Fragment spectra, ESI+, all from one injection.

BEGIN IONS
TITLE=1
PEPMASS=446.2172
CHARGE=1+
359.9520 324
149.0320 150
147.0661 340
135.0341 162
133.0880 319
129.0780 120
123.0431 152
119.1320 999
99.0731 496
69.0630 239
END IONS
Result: Ion formula probably C24H32NO7+. A better scan would help confirm this. Much of the strong signal is not assigned to this ion. It comes off at 9.8 min.

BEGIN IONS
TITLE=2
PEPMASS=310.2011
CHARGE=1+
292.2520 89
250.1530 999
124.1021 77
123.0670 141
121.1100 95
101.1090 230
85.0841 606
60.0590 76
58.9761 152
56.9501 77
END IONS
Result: Ion formula probably C17H28NO4+. A better scan would help confirm this. Much of the strong signal is not assigned to this ion. It comes off at 9.7 min.

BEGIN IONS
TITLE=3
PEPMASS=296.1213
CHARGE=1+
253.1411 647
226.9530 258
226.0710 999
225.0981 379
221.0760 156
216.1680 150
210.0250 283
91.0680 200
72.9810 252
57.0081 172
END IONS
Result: Ion formula C17H18N3S+; adduct and structure open. A better scan would help confirm this. Much of the strong signal is not assigned to this ion. It comes off at 9.7 min.

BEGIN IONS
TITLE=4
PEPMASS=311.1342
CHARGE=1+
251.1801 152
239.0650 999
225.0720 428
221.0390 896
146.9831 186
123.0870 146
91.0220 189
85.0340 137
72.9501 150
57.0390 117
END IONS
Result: Reads as siloxane background ion. A better scan would help confirm this. Confidence 0.93. It comes off at 9.7 min.

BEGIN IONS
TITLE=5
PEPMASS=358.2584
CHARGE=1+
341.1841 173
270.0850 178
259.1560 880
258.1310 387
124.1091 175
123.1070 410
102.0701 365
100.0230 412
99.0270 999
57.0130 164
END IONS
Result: Ion formula probably C19H36NO5+. A better scan would help confirm this. Much of the strong signal is not assigned to this ion. It comes off at 9.7 min.

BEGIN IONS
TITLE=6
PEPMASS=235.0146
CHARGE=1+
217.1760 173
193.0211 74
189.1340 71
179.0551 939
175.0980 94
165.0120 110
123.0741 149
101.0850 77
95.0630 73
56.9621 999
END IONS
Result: Ion formula C8H8N2NaO3S+; adduct and structure open. Another ion of the same compound would help confirm this. It comes off at 9.7 min.

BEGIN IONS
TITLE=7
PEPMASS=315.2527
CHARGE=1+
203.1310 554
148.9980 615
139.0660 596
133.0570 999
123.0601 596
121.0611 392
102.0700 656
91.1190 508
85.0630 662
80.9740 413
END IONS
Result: Ion formula probably C18H35O4+. Much of the strong signal is not assigned to this ion. It comes off at 9.7 min.

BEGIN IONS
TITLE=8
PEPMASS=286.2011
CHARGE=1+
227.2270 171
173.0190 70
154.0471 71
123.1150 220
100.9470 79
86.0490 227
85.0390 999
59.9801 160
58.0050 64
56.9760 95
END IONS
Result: Ion formula C15H28NO4+; adduct and structure open. A better scan would help confirm this. Much of the strong signal is not assigned to this ion. It comes off at 9.6 min.

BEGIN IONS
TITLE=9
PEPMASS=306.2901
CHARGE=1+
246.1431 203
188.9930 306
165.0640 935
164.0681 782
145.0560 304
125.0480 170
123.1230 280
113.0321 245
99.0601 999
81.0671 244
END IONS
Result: Unassigned. It comes off at 9.7 min.

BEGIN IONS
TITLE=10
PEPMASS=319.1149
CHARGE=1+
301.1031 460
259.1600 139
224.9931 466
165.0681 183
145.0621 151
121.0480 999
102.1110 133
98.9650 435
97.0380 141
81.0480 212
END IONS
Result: Ion formula probably C15H20NaO6+. It comes off at 9.7 min.

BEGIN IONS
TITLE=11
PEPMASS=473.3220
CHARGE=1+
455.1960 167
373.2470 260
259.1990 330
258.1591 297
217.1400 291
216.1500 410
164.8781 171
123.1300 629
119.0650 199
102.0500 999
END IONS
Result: Unassigned. It comes off at 9.7 min.

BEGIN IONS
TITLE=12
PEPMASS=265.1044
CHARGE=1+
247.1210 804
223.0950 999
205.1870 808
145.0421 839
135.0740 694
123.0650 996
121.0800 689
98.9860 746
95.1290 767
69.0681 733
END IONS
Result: Unknown. It comes off at 9.7 min.

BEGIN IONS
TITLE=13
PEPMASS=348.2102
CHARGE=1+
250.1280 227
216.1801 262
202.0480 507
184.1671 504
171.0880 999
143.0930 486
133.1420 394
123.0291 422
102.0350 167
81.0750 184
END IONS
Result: Not annotated. It comes off at 9.7 min.

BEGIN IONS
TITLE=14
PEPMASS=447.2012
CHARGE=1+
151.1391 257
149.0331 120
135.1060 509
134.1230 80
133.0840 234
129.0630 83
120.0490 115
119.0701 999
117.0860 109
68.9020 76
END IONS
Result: Ion formula C24H31O8+; adduct and structure open. A better scan would help confirm this. Much of the strong signal is not assigned to this ion. It comes off at 9.8 min.

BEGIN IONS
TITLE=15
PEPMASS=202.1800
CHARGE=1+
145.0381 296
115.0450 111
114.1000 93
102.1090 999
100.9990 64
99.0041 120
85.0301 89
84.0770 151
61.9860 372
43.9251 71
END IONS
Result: Ion formula probably C11H24NO2+. Much of the strong signal is not assigned to this ion. It comes off at 9.7 min.

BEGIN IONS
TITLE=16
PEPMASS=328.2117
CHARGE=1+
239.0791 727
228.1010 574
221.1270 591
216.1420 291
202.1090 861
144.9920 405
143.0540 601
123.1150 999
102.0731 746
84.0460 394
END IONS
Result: Ion formula probably C17H30NO5+. Much of the strong signal is not assigned to this ion. It comes off at 9.6 min.

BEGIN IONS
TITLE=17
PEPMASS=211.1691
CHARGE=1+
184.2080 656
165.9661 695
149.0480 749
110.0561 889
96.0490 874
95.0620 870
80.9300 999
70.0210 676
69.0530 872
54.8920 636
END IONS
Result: Ion formula probably C13H23O2+. Another ion of the same compound would help confirm this. Much of the strong signal is not assigned to this ion. It comes off at 9.7 min.

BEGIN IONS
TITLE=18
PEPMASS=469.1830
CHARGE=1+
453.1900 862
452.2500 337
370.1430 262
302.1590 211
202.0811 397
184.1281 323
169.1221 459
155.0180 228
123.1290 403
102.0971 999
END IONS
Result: Ion formula probably C24H30NaO8+. A better scan would help confirm this. Much of the strong signal is not assigned to this ion. It comes off at 9.7 min.

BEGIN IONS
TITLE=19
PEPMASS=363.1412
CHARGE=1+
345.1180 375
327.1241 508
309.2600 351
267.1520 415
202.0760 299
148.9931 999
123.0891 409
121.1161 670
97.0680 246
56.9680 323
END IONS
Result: Ion formula probably C17H24NaO7+. Another ion of the same compound would help confirm this. Much of the strong signal is not assigned to this ion. It comes off at 9.7 min.

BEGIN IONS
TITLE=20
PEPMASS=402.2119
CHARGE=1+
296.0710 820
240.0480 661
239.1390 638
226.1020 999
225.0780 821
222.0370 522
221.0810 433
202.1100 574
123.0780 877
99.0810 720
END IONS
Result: Reads as siloxane background ion. A better scan would help confirm this. Confidence 0.93. It comes off at 9.7 min.

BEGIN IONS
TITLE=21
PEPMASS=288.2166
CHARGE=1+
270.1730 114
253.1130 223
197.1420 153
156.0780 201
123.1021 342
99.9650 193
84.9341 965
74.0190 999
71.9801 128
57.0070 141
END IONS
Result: Ion formula probably C15H30NO4+. Much of the strong signal is not assigned to this ion. It comes off at 9.7 min.

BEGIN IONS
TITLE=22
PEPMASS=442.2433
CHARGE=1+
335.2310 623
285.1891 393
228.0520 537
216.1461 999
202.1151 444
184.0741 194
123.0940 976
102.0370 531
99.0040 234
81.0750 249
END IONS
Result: Ion formula probably C22H36NO8+. Another ion of the same compound would help confirm this. Much of the strong signal is not assigned to this ion. It comes off at 9.6 min.

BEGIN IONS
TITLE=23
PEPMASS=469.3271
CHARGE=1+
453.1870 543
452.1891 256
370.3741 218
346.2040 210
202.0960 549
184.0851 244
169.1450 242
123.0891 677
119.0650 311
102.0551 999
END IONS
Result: Unknown. It comes off at 9.6 min.

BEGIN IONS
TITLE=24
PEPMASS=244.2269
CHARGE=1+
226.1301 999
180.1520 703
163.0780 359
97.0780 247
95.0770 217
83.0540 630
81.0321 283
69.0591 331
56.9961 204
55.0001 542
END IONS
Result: Ion formula probably C14H30NO2+. Much of the strong signal is not assigned to this ion. It comes off at 9.7 min.

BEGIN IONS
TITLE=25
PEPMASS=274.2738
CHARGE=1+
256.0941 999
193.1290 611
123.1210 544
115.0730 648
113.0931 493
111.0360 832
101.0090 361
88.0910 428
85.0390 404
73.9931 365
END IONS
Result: Ion formula probably C16H36NO2+. It comes off at 9.8 min.

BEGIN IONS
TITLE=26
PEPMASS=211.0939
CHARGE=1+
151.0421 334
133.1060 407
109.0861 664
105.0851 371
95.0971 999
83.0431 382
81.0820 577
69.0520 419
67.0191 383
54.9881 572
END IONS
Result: Ion formula C9H16NaO4+; adduct and structure open. A better scan would help confirm this. Much of the strong signal is not assigned to this ion. It comes off at 9.7 min.

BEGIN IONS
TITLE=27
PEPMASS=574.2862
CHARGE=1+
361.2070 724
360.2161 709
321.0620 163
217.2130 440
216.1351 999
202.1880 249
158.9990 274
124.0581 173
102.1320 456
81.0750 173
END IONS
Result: Ion formula probably C27H44NO12+. A better scan would help confirm this. It comes off at 9.6 min.

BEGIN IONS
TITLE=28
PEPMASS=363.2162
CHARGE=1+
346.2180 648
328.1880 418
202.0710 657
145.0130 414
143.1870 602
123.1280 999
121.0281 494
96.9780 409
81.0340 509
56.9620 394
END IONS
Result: Ion formula probably C21H31O5+. A better scan would help confirm this. Much of the strong signal is not assigned to this ion. It comes off at 9.7 min.

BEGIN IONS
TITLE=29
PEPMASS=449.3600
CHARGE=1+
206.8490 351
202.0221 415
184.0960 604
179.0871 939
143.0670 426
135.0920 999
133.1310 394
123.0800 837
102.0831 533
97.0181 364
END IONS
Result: No annotation. It comes off at 9.6 min.

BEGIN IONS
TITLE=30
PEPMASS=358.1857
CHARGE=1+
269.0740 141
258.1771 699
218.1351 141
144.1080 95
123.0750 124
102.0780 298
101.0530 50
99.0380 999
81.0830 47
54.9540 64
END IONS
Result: Ion formula C17H28NO7+; adduct and structure open. A better scan would help confirm this. Much of the strong signal is not assigned to this ion. It comes off at 9.7 min.

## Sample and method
Organism: Homo sapiens
MS platform: Orbitrap Eclipse
Run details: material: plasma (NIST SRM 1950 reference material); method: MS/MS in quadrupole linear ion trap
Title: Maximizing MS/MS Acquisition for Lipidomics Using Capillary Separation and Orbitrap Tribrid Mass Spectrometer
Tags: lipidomics, nanoLC, tribrid instrument
